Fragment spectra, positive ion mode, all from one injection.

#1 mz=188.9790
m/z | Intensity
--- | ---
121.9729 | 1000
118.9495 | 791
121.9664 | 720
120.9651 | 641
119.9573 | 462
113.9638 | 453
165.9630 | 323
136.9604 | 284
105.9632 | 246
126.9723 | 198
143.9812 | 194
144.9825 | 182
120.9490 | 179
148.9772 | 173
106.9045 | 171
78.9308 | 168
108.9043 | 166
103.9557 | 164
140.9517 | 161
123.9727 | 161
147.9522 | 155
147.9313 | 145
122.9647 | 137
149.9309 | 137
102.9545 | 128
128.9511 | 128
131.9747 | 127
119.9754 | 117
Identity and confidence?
Reads as inorganic or metal-containing ion. Estimated probability 0.80. It comes off at 505 s.

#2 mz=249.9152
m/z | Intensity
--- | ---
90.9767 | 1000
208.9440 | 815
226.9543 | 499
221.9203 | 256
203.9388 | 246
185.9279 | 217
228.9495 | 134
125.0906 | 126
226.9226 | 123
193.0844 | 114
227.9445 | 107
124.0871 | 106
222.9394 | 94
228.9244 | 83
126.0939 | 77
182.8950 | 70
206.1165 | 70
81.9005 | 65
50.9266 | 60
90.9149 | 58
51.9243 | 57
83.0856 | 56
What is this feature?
Reads as inorganic or metal-containing ion. Estimated probability 0.80. It comes off at 505 s.

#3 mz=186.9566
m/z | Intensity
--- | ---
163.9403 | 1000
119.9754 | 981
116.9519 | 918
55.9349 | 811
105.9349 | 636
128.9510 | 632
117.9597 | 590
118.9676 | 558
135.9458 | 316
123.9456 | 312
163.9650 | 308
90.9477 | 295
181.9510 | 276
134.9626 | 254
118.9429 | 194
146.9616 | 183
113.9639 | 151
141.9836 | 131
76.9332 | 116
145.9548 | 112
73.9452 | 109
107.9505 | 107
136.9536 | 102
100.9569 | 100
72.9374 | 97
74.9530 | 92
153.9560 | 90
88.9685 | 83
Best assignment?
Reads as inorganic or metal-containing ion. Estimated probability 0.80. It comes off at 506 s.

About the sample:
Sample origin: Homo sapiens
Instrument: Q Exactive
Study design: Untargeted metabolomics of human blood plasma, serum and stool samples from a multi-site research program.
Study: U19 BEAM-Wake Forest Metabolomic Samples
Keywords: Serum, Plasma, Fecal
Accession: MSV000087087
